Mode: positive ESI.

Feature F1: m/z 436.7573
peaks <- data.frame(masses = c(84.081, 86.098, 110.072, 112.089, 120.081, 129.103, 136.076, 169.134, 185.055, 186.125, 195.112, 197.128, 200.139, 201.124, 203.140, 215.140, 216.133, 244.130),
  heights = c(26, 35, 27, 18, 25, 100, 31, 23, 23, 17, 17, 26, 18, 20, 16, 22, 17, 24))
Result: Small ions: 86.098 C5H12N+, 84.081 C5H10N+. Retention time: 3.1 min.

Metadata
Source given for the study: environmental samples
MS platform: maXis
Preparation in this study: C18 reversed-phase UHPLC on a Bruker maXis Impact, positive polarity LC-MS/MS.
Setting: cave
Material: bacterial isolate
Title: Cave Bacteria Metabolic Profiling
Tags: Cave Bacteria
